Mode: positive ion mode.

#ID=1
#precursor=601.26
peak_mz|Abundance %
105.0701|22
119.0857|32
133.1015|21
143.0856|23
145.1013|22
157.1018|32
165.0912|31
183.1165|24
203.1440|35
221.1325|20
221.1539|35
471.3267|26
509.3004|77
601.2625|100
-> Low-mass fragments fit 157.1018 C12H13+, 145.1013 C11H13+, 143.0856 C11H11+, 133.1015 C10H13+, 119.0857 C9H11+, 105.0701 C8H9+. Retention time: 10.8 min.

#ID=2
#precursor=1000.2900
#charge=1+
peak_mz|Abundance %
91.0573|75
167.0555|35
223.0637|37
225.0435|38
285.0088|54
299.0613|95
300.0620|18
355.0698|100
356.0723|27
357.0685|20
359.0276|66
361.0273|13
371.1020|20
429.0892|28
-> Reads as siloxane background ion. Retention time: 11.4 min.

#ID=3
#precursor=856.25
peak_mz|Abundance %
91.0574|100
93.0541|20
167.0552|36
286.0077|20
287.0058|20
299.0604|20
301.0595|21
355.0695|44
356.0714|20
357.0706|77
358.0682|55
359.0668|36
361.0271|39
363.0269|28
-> Low-mass fragments fit 93.0541 C3H9O3+. Retention time: 11.3 min.

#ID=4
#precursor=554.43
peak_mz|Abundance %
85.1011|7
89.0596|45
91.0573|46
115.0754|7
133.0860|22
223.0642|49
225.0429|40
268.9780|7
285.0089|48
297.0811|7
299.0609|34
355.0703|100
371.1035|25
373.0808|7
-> Reads as siloxane background ion. Retention time: 11.2 min.

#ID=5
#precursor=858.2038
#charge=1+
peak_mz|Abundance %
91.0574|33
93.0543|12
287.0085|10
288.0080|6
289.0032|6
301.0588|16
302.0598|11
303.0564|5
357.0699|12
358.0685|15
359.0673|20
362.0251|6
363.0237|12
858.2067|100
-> Low-mass fragments fit 93.0543 C3H9O3+. Retention time: 11.2 min.

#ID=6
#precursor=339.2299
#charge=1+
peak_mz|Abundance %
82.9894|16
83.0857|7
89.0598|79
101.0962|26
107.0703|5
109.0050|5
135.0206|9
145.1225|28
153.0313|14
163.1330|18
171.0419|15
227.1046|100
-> Low-mass fragments fit 163.1330 C8H19O3+, 145.1225 C8H17O2+, 101.0962 C6H13O+, 89.0598 C4H9O2+, 83.0857 C6H11+. Often a marker: 89.0598 (polyethylene glycol unit); isomers are possible. Retention time: 10.4 min.

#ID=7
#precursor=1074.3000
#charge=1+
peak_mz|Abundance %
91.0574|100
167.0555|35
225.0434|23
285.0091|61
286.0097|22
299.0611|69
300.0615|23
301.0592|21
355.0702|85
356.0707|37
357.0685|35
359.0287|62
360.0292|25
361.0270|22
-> Reads as siloxane background ion. Retention time: 10.6 min.

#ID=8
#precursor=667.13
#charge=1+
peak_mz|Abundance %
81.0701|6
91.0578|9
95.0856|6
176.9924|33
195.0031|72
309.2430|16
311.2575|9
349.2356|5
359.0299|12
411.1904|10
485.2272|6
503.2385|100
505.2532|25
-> Low-mass fragments fit 95.0856 C7H11+, 81.0701 C6H9+. Retention time: 10.7 min.

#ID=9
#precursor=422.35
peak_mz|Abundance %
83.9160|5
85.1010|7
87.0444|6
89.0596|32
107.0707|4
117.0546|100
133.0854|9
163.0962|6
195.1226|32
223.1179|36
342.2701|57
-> Low-mass fragments fit 117.0546 C5H9O3+, 89.0596 C4H9O2+, 87.0444 C4H7O2+, 85.1010 C6H13+. Often a marker: 89.0596 (polyethylene glycol unit); isomers are possible. Retention time: 11.2 min.

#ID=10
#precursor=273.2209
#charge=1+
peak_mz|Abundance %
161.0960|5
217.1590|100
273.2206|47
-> No confident match or formula. Retention time: 11.0 min.

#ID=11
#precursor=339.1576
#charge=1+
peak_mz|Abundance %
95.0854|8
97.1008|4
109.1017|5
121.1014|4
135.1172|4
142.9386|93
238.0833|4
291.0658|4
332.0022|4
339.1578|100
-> Low-mass fragments fit 109.1017 C8H13+, 95.0854 C7H11+. Retention time: 11.3 min.

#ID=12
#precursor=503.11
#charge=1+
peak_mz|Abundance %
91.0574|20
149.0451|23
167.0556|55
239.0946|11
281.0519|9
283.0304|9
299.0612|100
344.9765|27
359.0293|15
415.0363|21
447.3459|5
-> Reads as siloxane background ion. Retention time: 11.6 min.

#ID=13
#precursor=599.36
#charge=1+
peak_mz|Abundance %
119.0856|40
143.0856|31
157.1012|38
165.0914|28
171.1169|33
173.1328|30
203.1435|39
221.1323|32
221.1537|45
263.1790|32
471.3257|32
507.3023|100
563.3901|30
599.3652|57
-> Low-mass fragments fit 173.1328 C13H17+, 171.1169 C13H15+, 165.0914 C10H13O2+, 157.1012 C12H13+, 143.0856 C11H11+, 119.0856 C9H11+. Retention time: 10.8 min.

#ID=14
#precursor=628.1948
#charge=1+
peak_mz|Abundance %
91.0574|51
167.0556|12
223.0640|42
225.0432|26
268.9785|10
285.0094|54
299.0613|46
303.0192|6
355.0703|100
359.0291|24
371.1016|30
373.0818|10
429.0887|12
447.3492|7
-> Reads as siloxane background ion. Retention time: 10.9 min.

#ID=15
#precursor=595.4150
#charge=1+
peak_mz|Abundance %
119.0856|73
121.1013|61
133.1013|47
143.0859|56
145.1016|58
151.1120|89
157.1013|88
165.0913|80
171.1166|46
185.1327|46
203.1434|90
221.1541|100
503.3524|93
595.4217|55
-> Low-mass fragments fit 171.1166 C13H15+, 165.0913 C10H13O2+, 157.1013 C12H13+, 151.1120 C10H15O+, 145.1016 C11H13+, 143.0859 C11H11+, 133.1013 C10H13+, 121.1013 C9H13+, 119.0856 C9H11+. Retention time: 10.6 min.

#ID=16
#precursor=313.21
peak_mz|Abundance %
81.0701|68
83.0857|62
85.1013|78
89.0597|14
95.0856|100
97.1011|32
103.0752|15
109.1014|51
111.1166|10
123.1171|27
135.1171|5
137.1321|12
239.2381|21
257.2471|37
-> Low-mass fragments fit 137.1321 C10H17+, 111.1166 C8H15+, 109.1014 C8H13+, 103.0752 C5H11O2+, 97.1011 C7H13+, 95.0856 C7H11+, 89.0597 C4H9O2+, 85.1013 C6H13+, 83.0857 C6H11+, 81.0701 C6H9+. Retention time: 10.8 min.

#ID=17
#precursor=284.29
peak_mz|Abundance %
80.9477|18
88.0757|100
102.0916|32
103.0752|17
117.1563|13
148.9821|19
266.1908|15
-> Unassigned. Retention time: 11.7 min.

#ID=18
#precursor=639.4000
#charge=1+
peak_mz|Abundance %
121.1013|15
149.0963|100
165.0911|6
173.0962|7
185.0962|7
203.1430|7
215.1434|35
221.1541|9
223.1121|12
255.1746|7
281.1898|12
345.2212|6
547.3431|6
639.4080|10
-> Low-mass fragments fit 149.0963 C10H13O+, 121.1013 C9H13+. Retention time: 10.5 min.

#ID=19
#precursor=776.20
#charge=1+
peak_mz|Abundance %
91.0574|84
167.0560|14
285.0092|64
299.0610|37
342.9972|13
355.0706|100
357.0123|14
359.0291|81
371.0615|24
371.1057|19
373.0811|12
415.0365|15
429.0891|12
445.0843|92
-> Reads as siloxane background ion. Retention time: 10.9 min.

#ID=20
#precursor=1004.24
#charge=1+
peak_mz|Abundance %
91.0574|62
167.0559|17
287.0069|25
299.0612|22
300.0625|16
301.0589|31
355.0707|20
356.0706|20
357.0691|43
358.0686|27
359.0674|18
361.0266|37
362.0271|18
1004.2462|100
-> No confident match or formula. Retention time: 10.8 min.

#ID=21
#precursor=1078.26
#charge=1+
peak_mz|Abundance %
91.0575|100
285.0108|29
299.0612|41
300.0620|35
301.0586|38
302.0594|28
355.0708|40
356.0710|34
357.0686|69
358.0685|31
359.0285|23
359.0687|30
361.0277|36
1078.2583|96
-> Unknown. Retention time: 10.7 min.

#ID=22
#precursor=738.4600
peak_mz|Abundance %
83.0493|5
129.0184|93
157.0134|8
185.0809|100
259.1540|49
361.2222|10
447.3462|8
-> Low-mass fragments fit 157.0134 C6H5O5+, 129.0184 C5H5O4+, 83.0493 C5H7O+. Retention time: 10.6 min.

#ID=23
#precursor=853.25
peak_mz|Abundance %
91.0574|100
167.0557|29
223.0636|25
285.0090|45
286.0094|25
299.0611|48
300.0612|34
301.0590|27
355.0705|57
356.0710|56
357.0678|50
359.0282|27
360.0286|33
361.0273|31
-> Not annotated. Retention time: 11.8 min.

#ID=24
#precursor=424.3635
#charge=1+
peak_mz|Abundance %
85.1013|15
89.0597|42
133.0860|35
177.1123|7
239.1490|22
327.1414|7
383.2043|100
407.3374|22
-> Low-mass fragments fit 133.0860 C6H13O3+, 89.0597 C4H9O2+, 85.1013 C6H13+. Often a marker: 133.0860 (polyethylene glycol unit), 89.0597 (polyethylene glycol unit); isomers are possible. Retention time: 10.6 min.

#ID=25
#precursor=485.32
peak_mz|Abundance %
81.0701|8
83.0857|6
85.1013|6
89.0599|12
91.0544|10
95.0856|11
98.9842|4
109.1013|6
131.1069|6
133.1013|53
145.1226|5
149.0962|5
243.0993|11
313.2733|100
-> Low-mass fragments fit 145.1226 C8H17O2+, 133.1013 C10H13+, 131.1069 C7H15O2+, 109.1013 C8H13+, 95.0856 C7H11+, 91.0544 C7H7+, 89.0599 C4H9O2+, 85.1013 C6H13+, 83.0857 C6H11+, 81.0701 C6H9+. Retention time: 10.8 min.

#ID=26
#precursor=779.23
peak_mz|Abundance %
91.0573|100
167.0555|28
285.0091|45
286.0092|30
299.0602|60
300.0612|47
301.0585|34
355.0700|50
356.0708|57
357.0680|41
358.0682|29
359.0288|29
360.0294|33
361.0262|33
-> No confident match or formula. Retention time: 11.5 min.

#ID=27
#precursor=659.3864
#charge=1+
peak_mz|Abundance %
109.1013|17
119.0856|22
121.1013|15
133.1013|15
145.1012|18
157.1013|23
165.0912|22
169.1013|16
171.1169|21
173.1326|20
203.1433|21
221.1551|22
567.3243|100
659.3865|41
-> Low-mass fragments fit 173.1326 C13H17+, 171.1169 C13H15+, 169.1013 C13H13+, 157.1013 C12H13+, 145.1012 C11H13+, 133.1013 C10H13+, 121.1013 C9H13+, 119.0856 C9H11+, 109.1013 C8H13+. Retention time: 10.6 min.

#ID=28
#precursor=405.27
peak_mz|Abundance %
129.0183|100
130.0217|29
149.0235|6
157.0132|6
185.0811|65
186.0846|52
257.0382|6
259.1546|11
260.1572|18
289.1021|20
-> Low-mass fragments fit 157.0132 C6H5O5+, 129.0183 C5H5O4+. Retention time: 10.5 min.

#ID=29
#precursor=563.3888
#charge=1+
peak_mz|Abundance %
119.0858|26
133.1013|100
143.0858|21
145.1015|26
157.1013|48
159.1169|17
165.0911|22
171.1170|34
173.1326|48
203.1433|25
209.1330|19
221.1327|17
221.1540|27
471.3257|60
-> Low-mass fragments fit 173.1326 C13H17+, 171.1170 C13H15+, 159.1169 C12H15+, 157.1013 C12H13+, 145.1015 C11H13+, 143.0858 C11H11+, 133.1013 C10H13+, 119.0858 C9H11+. Retention time: 10.7 min.

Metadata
Source given for the study: environmental samples
Acquired on: Q Exactive
Preparation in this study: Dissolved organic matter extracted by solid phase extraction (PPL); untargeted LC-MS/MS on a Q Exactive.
Sample metadata: material: coral reef dissolved organic matter (PPL extract); setting: coral reef incubation experiment; extract: solid phase extraction PPL
Title: Coral reef DOM - REACTOME Hawaii 2017
